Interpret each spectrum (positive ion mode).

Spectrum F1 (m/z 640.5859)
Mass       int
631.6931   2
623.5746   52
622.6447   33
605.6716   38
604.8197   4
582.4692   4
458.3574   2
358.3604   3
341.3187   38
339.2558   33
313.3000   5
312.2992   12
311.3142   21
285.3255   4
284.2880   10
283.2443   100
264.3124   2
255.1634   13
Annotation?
Tentative composition C39H78NO5+. Observed at 24.3 min.

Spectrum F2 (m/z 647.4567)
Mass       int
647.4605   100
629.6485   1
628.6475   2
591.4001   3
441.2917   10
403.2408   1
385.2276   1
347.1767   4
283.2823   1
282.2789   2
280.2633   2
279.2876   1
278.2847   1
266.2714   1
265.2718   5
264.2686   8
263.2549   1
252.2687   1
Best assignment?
Composition C42H64O3P+; not identified further. This scan alone may not settle the call. Observed at 24.9 min.

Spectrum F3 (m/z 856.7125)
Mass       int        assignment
839.6156   3
838.8096   6
837.8298   4
798.7200   1
797.6854   3
796.6597   4
715.7545   3
673.6653   1
600.5159   3
599.5153   6          C36H72O4P+
598.5546   2
597.5815   2
594.5060   3
545.4860   1
537.5434   1
525.4737   1
184.0315   100
Identity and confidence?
Likely the lipid PC O-42:2 (C50H98NO7P, [M+H]+). This scan alone may not settle the call. Confidence 0.71. Observed at 25.0 min.

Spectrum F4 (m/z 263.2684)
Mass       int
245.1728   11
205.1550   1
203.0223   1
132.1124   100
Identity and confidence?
Tentative composition C14H35N2O2+. This scan alone may not settle the call. Some main peaks are unassigned, so the spectrum may be mixed. Observed at 24.7 min.

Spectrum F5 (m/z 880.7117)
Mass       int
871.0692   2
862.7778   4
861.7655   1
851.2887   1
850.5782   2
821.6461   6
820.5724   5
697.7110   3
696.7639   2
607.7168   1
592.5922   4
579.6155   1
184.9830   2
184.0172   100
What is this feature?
Composition C52H99NO7P+; not identified further. This scan alone may not settle the call. Observed at 24.3 min.

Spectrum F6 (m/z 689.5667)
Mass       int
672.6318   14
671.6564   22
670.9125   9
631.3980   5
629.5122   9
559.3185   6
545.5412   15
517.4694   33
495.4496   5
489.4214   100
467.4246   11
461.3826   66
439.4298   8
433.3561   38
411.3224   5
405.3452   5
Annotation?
Composition C41H78NaO6+; not identified further. This scan alone may not settle the call. Observed at 25.3 min.

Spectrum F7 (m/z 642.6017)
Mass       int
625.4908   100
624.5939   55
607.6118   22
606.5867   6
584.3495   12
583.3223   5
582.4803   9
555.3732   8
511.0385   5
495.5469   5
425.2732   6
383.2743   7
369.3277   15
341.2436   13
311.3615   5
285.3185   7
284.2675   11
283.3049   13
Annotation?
Tentative composition C39H80NO5+. Observed at 25.1 min.

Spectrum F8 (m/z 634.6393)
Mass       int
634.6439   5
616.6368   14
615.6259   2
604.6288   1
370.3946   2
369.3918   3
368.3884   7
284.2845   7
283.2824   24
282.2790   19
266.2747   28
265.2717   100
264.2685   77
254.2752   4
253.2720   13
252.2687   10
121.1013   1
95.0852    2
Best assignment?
Tentative composition C42H82NO2+. What was isolated is the M+2 isotope of that ion. Observed at 25.3 min.

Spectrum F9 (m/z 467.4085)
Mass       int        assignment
467.4085   100        C29H55O4+ precursor
239.2372   2          C16H31O+
237.1098   1
223.0942   2
211.2054   16         C14H27O+
209.0784   1
193.1946   2          C14H25+
183.1742   21         C12H23O+
165.1638   3          C12H21+
155.1429   8          C10H19O+
151.1482   2          C11H19+
137.1323   7          C10H17+
123.1166   15         C9H15+
123.0415   1
111.1165   6          C8H15+
109.1009   36         C8H13+
97.1009    8          C7H13+
95.0852    42         C7H11+
Which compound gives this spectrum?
Tentative composition C29H55O4+. Observed at 25.3 min.

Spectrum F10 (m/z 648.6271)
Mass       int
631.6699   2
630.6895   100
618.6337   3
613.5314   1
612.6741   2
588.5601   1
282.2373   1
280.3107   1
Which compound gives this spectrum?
Composition C42H82NO3+; not identified further. This scan alone may not settle the call. Some main peaks are unassigned, so the spectrum may be mixed. Observed at 24.5 min.

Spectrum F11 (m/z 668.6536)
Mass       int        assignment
650.6440   100        C42H84NO3+ (H2O lost)
632.6340   24         C42H82NO2+ (2 H2O lost)
614.6247   2
368.3883   22         C24H50NO+
318.2999   27         C18H40NO3+
312.2978   3
311.2942   63         C20H39O2+
300.2895   68         C18H38NO2+
284.2664   2
283.2629   61         C18H35O2+
282.2789   67         C18H36NO+
270.2791   3
265.2524   15         C18H33O+
264.2683   45         C18H34N+
252.2686   6          C17H34N+
123.1167   2
109.1010   3
95.0852    4          C7H11+
Identity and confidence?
Likely the lipid Cer 42:0;O3 (C42H85NO4, [M+H]+). Confidence 0.75. Observed at 24.9 min.

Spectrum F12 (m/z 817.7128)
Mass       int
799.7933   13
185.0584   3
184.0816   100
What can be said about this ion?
Tentative composition C47H98N2O6P+. This scan alone may not settle the call. Observed at 24.6 min.

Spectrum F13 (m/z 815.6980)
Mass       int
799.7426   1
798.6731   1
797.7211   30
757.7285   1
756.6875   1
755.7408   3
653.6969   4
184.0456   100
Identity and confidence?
Tentative composition C47H96N2O6P+. This scan alone may not settle the call. Some main peaks are unassigned, so the spectrum may be mixed. Observed at 24.8 min.

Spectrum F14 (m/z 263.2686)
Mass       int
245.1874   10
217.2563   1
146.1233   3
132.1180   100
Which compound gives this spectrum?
Tentative composition C14H35N2O2+. This scan alone may not settle the call. Some main peaks are unassigned, so the spectrum may be mixed. Observed at 25.8 min.

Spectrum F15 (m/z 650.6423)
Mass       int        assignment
650.6445   4          C42H84NO3+ precursor
632.6337   100        C42H82NO2+ (H2O lost)
614.6230   8          C42H80NO+ (2 H2O lost)
444.3015   1
443.2981   3
442.2946   2
366.3726   3
349.3459   2
348.1800   1
302.3051   8          C18H40NO2+
284.2946   41         C18H38NO+
268.2994   2
266.2840   21         C18H36N+
254.2838   2
123.1166   1
109.1010   2
97.1008    2
95.0852    3
Annotation?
A weak lead: Cer 42:1;O2, C42H83NO3, [M+H]+. Confidence 0.67. Observed at 24.8 min.

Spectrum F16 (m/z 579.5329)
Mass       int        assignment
579.5338   100        C37H71O4+ precursor
267.2679   10         C18H35O+
249.2575   3          C18H33+
240.2402   2
239.2368   15         C16H31O+
221.2260   4          C16H29+
179.1795   1
165.1637   3          C12H21+
151.1479   4          C11H19+
137.1324   12         C10H17+
125.1323   3          C9H17+
123.1167   23         C9H15+
111.1165   11         C8H15+
110.1043   2
109.1009   41         C8H13+
97.1008    21         C7H13+
96.0885    2
95.0852    52         C7H11+
What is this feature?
Tentative composition C37H71O4+. Observed at 24.2 min.

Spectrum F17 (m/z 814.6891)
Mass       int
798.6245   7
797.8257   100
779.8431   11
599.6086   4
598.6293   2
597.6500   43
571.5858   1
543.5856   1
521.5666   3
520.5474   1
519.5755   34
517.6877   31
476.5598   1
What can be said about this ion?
Tentative composition C51H92NO6+. This scan alone may not settle the call. Some main peaks are unassigned, so the spectrum may be mixed. Observed at 25.7 min.

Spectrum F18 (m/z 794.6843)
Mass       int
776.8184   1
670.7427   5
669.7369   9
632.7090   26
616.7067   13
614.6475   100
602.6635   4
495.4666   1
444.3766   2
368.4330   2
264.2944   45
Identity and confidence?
Composition C48H92NO7+; not identified further. This scan alone may not settle the call. Observed at 24.6 min.

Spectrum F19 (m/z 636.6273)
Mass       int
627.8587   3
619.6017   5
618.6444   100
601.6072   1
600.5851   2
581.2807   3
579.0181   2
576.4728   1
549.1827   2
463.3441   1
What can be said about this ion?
Tentative composition C41H82NO3+. Another ion of the same compound would help confirm this. Some main peaks are unassigned, so the spectrum may be mixed. Observed at 24.9 min.

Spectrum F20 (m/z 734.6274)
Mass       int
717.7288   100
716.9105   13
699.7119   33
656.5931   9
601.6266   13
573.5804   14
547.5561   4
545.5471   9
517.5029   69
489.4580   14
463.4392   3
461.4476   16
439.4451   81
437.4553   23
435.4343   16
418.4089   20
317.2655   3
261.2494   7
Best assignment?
Composition C45H84NO6+; not identified further. This scan alone may not settle the call. Some main peaks are unassigned, so the spectrum may be mixed. Observed at 24.9 min.

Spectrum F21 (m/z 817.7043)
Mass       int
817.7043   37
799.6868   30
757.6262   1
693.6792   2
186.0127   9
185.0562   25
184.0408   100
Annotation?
Tentative composition C47H96N2O6P+. What was isolated is the M+2 isotope of that ion. Observed at 24.4 min.

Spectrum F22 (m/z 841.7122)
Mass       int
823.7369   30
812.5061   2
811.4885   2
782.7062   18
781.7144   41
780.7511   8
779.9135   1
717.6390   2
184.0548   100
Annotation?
Composition C49H98N2O6P+; not identified further. This scan alone may not settle the call. Some main peaks are unassigned, so the spectrum may be mixed. Observed at 24.4 min.

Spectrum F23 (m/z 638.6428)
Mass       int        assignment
621.6364   7
620.6334   100        C41H82NO2+ (H2O lost)
602.6235   7          C41H80NO+ (2 H2O lost)
354.3728   17         C23H48NO+
312.2980   1
311.2941   13         C20H39O2+
302.3051   8          C18H40NO2+
298.3098   1
284.2945   34         C18H38NO+
283.2629   13         C18H35O2+
270.2789   3
268.2997   1
266.2840   17         C18H36N+
254.2840   1
252.2686   1
109.1010   1
97.1008    1
95.0852    2
Annotation?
Likely the lipid Cer 41:0;O2 (C41H83NO3, [M+H]+). Confidence 0.81. Observed at 25.2 min.

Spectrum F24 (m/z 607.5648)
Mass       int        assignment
607.5649   100        C39H75O4+ precursor
495.2658   1
268.2719   1
267.2679   15         C18H35O+
249.2574   4          C18H33+
193.1948   1
179.1794   1          C13H23+
165.1637   2          C12H21+
151.1479   3          C11H19+
137.1324   7          C10H17+
125.1324   2          C9H17+
123.1166   14         C9H15+
111.1165   10         C8H15+
110.1045   1
109.1009   22         C8H13+
97.1008    16         C7H13+
96.0886    1
95.0852    28         C7H11+
Best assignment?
Composition C39H75O4+; not identified further. Likely class: Glycerolipids. Confidence 1.00. Observed at 25.1 min.

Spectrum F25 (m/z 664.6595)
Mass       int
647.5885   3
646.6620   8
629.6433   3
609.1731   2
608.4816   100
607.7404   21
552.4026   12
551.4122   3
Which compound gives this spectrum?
Composition C43H86NO3+; not identified further. This scan alone may not settle the call. Some main peaks are unassigned, so the spectrum may be mixed. Observed at 25.6 min.

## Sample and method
Instrument: LTQ Velos ETD
Sample: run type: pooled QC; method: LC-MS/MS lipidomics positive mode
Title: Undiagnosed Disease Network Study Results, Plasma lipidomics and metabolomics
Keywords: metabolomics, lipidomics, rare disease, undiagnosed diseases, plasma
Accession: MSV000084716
